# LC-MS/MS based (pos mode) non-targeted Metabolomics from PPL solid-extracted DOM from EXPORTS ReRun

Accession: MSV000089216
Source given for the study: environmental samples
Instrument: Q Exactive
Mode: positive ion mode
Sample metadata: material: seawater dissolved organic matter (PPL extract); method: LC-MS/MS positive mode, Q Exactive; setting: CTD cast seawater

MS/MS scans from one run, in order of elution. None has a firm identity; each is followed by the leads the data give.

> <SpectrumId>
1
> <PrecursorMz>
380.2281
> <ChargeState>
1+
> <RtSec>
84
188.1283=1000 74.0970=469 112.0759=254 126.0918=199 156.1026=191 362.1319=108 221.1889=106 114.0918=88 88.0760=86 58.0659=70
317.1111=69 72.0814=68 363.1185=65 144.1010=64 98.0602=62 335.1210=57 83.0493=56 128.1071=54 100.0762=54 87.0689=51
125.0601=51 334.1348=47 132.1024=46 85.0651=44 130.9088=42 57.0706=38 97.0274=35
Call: Tentative formulas, best first: C17H34NO8+ (69% of fragment height). Assuming C17H34NO8+: fragment formulas: 188.1283 C9H18NO3+, 156.1026 C8H14NO2+, 125.0601 C7H9O2+, 85.0651 C5H9O+, 83.0493 C5H7O+. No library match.

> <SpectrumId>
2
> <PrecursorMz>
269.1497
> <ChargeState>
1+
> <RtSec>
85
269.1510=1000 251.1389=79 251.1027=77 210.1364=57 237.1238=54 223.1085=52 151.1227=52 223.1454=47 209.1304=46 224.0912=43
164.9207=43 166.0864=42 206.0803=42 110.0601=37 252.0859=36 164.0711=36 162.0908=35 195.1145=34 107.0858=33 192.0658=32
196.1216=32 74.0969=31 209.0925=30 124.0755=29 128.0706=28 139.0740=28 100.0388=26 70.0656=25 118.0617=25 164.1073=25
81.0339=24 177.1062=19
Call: Likely formula C13H20N2O4 ([M+H]+, ion C13H21N2O4+).
Peaks:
70.0656: C4H8N+
74.0969: C4H12N+
81.0339: C5H5O+
100.0388: C4H6NO2+
107.0858: C8H11+
110.0601: C6H8NO+
124.0755: C7H10NO+
128.0706: C6H10NO2+
151.1227: C9H15N2+
164.0711: C9H10NO2+
164.1073: C10H14NO+
166.0864: C9H12NO2+
192.0658: C10H10NO3+ (loss of C3H11NO)
196.1216: C10H16N2O2+•
209.0925: C10H13N2O3+ (loss of C3H8O)
210.1364: C11H18N2O2+•
223.1085: C11H15N2O3+ (loss of C2H6O)
223.1454: C12H19N2O2+ (loss of CH2O2)
237.1238: C12H17N2O3+ (loss of CH4O)
251.1389: C13H19N2O3+ (loss of H2O)
269.1510: C13H21N2O4+ (precursor)

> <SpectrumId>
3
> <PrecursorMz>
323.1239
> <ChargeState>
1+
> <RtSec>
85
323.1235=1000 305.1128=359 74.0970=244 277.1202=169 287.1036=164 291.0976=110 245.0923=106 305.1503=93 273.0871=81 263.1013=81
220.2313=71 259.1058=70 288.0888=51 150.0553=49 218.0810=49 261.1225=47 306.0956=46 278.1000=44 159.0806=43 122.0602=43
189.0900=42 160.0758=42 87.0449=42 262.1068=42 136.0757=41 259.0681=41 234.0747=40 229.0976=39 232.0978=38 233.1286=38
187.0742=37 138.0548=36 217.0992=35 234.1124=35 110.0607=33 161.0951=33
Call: The ion is C15H19N2O6+.
Peaks:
74.0970: C4H12N+
87.0449: C4H7O2+
110.0607: C6H8NO+
122.0602: C7H8NO+
136.0757: C8H10NO+
138.0548: C7H8NO2+
150.0553: C8H8NO2+
159.0806: C11H11O+
160.0758: C10H10NO+
218.0810: C12H12NO3+
229.0976: C13H13N2O2+ (loss of C2H6O4)
232.0978: C13H14NO3+ (loss of C2H5NO3)
233.1286: C13H17N2O2+ (loss of C2H2O4)
234.1124: C13H16NO3+ (loss of C2H3NO3)
245.0923: C13H13N2O3+ (loss of C2H6O3)
259.1058: C11H17NO6+•
273.0871: C14H13N2O4+ (loss of CH6O2)
287.1036: C15H15N2O4+ (loss of 2 H2O)
291.0976: C14H15N2O5+ (loss of CH4O)
323.1235: C15H19N2O6+ (precursor)

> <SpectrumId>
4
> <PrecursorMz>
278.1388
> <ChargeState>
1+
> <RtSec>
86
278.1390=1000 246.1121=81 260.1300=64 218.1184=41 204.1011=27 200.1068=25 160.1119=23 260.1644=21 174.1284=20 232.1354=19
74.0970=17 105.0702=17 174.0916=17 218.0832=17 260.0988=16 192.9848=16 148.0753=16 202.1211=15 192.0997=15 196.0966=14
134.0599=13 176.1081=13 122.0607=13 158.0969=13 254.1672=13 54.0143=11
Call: The ion is C15H20NO4+.

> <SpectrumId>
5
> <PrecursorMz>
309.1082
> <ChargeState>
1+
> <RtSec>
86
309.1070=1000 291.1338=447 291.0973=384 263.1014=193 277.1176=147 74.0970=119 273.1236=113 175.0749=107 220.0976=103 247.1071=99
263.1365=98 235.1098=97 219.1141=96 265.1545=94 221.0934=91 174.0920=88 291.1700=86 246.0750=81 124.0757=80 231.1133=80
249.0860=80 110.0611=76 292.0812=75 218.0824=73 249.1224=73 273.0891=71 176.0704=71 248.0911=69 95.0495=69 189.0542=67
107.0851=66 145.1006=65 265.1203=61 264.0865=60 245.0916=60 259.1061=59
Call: Neutral losses: 2 H2O to 273.0891, CO2 to 265.1203, CH3NO to 264.0865. Low-mass fragments fit 124.0757 C7H10NO+, 95.0495 C6H7O+, 74.0970 C4H12N+. Formula: undetermined. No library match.

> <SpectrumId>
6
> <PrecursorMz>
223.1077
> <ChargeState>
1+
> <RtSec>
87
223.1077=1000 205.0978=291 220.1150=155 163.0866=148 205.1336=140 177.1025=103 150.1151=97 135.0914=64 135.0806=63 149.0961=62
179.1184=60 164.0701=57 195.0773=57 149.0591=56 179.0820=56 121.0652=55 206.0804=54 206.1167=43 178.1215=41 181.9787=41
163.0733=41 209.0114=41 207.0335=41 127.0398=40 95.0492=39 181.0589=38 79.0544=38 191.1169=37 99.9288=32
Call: Likely formula C11H14N2O3 ([M+H]+, ion C11H15N2O3+).
Peaks:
79.0544: C6H7+
95.0492: C6H7O+
121.0652: C8H9O+
127.0398: C6H7O3+ (loss of C5H8N2)
135.0806: C9H11O+ (loss of C2H4N2O2)
135.0914: C8H11N2+ (loss of C3H4O3)
149.0961: C10H13O+ (loss of CH2N2O2)
150.1151: C9H14N2+•
163.0866: C9H11N2O+ (loss of C2H4O2)
164.0701: C9H10NO2+ (loss of C2H5NO)
177.1025: C10H13N2O+ (loss of CH2O2)
179.0820: C9H11N2O2+ (loss of C2H4O)
179.1184: C10H15N2O+ (loss of CO2)
195.0773: C9H11N2O3+ (loss of C2H4)
205.0978: C11H13N2O2+ (loss of H2O)
223.1077: C11H15N2O3+ (precursor)

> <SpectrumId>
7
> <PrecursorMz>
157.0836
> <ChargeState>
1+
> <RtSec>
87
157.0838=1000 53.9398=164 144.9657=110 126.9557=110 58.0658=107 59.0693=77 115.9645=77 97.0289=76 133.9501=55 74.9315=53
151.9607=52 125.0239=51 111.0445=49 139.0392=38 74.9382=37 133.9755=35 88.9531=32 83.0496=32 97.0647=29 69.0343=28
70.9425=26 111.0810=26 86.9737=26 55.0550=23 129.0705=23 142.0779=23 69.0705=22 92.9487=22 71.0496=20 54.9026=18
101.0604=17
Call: Low-mass fragments fit 111.0445 C6H7O2+, 101.0604 C5H9O2+, 97.0289 C5H5O2+, 83.0496 C5H7O+. Formula: undetermined. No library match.

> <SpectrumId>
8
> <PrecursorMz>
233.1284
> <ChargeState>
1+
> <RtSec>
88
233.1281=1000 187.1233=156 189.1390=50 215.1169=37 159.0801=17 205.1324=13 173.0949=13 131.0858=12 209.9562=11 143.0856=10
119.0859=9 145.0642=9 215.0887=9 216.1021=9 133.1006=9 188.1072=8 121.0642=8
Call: Likely formula C13H16N2O2 ([M+H]+, ion C13H17N2O2+).
Peaks:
119.0859: C9H11+
131.0858: C10H11+
133.1006: C10H13+
143.0856: C11H11+ (loss of C2H6N2O2)
159.0801: C11H11O+ (loss of C2H6N2O)
187.1233: C12H15N2+ (loss of CH2O2)
188.1072: C12H14NO+ (loss of CH3NO)
189.1390: C12H17N2+ (loss of CO2)
216.1021: C13H14NO2+ (loss of NH3)
233.1281: C13H17N2O2+ (precursor)

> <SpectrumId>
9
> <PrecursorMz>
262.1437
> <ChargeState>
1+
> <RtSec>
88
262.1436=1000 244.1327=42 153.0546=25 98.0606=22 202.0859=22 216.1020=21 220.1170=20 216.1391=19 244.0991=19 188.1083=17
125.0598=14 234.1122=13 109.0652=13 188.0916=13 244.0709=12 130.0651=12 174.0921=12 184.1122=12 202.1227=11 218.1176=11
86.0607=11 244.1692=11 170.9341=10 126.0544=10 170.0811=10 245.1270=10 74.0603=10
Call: The ion is C15H20NO3+.
Peaks:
74.0603: C3H8NO+
86.0607: C4H8NO+
98.0606: C5H8NO+
109.0652: C7H9O+
125.0598: C7H9O2+
126.0544: C6H8NO2+
130.0651: C9H8N+
153.0546: C8H9O3+
170.0811: C8H12NO3+ (loss of C7H8)
174.0921: C11H12NO+ (loss of C4H8O2)
184.1122: C13H14N+ (loss of C2H6O3)
188.1083: C12H14NO+ (loss of C3H6O2)
202.1227: C13H16NO+ (loss of C2H4O2)
216.1020: C13H14NO2+ (loss of C2H6O)
216.1391: C14H18NO+ (loss of CH2O2)
218.1176: C13H16NO2+ (loss of C2H4O)
262.1436: C15H20NO3+ (precursor)

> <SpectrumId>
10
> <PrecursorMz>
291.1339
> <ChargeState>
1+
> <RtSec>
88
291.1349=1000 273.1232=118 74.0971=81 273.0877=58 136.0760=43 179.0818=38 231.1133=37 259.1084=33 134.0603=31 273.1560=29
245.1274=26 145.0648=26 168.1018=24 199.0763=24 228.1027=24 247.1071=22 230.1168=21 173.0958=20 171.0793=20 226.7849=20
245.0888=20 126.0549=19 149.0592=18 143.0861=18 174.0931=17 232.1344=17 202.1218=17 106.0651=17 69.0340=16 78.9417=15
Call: Likely formula C15H18N2O4 ([M+H]+, ion C15H19N2O4+).
Peaks:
69.0340: C4H5O+
74.0971: C4H12N+
106.0651: C7H8N+
126.0549: C6H8NO2+
134.0603: C8H8NO+
136.0760: C8H10NO+
143.0861: C11H11+
145.0648: C10H9O+
149.0592: C9H9O2+
168.1018: C9H14NO2+
173.0958: C12H13O+
179.0818: C9H11N2O2+
199.0763: C13H11O2+ (loss of C2H8N2O2)
228.1027: C14H14NO2+ (loss of CH5NO2)
231.1133: C13H15N2O2+ (loss of C2H4O2)
232.1344: C14H18NO2+ (loss of CHNO2)
259.1084: C14H15N2O3+ (loss of CH4O)
291.1349: C15H19N2O4+ (precursor)

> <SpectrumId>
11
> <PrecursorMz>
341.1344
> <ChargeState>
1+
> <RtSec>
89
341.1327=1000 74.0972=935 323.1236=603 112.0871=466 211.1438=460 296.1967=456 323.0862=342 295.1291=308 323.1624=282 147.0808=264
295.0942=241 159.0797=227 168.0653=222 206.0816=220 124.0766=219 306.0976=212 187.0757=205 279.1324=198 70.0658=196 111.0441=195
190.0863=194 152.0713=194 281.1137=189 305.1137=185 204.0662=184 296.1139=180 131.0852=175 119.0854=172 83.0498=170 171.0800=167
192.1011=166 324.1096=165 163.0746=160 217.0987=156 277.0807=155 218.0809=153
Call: Best ion formula, uncertain: C15H21N2O7+.
Peaks:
70.0658: C4H8N+
74.0972: C4H12N+
83.0498: C5H7O+
111.0441: C6H7O2+
119.0854: C9H11+
124.0766: C7H10NO+
131.0852: C10H11+
147.0808: C10H11O+
152.0713: C8H10NO2+
168.0653: C8H10NO3+
171.0800: C12H11O+
187.0757: C12H11O2+
190.0863: C11H12NO2+
204.0662: C11H10NO3+
206.0816: C11H12NO3+
211.1438: C11H19N2O2+
217.0987: C12H13N2O2+
218.0809: C12H12NO3+
281.1137: C13H17N2O5+ (loss of C2H4O2)
295.0942: C13H15N2O6+ (loss of C2H6O)
295.1291: C14H19N2O5+ (loss of CH2O2)
296.1139: C14H18NO6+ (loss of CH3NO)
305.1137: C15H17N2O5+ (loss of 2 H2O)
306.0976: C15H16NO6+ (loss of H2O + NH3)
324.1096: C15H18NO7+ (loss of NH3)
341.1327: C15H21N2O7+ (precursor)

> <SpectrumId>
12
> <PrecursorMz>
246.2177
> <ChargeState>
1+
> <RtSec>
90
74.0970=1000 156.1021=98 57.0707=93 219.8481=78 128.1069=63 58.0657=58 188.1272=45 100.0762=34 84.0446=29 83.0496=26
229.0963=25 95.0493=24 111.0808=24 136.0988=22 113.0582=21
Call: Low-mass fragments fit 128.1069 C7H14NO+, 74.0970 C4H12N+, 58.0657 C3H8N+. Tentative formulas, best first: C12H28N3O2+ (61% of fragment height). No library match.

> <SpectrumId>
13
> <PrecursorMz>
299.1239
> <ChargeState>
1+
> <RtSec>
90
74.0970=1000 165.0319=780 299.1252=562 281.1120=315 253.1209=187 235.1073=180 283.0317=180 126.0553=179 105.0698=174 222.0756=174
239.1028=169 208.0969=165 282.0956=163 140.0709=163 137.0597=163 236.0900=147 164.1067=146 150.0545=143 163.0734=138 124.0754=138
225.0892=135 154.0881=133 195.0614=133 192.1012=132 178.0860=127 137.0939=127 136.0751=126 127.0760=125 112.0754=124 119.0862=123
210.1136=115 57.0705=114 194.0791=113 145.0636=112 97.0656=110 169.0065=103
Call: Likely formula C13H18N2O6 ([M+H]+, ion C13H19N2O6+). A better scan would help confirm this.
Peaks:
57.0705: C4H9+
74.0970: C4H12N+
97.0656: C6H9O+
105.0698: C8H9+
112.0754: C6H10NO+
119.0862: C9H11+
124.0754: C7H10NO+
126.0553: C6H8NO2+
127.0760: C7H11O2+
137.0597: C8H9O2+
140.0709: C7H10NO2+
150.0545: C8H8NO2+
164.1067: C10H14NO+
178.0860: C10H12NO2+
195.0614: C5H11N2O6+
208.0969: C11H14NO3+ (loss of C2H5NO3)
210.1136: C11H16NO3+ (loss of C2H3NO3)
239.1028: C11H15N2O4+ (loss of C2H4O2)
299.1252: C13H19N2O6+ (precursor)

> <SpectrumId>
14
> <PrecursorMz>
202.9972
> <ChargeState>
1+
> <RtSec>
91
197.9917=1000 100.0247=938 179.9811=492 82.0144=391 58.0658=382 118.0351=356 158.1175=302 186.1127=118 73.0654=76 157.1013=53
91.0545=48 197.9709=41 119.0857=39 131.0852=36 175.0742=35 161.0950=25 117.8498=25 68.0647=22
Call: Reads as magnesium adduct ion (MgC4H7N2O4S+).

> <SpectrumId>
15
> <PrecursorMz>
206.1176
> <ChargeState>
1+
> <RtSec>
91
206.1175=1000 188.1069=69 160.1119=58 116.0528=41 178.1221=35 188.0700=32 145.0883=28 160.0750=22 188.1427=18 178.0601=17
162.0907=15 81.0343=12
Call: The ion is C12H16NO2+.

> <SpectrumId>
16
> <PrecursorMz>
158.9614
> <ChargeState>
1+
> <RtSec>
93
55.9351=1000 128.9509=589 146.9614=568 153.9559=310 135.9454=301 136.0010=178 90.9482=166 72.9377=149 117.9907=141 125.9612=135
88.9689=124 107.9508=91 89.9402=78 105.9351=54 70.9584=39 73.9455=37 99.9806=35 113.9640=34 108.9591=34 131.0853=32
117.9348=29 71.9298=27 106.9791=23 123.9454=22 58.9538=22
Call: Reads as inorganic or metal-containing ion.
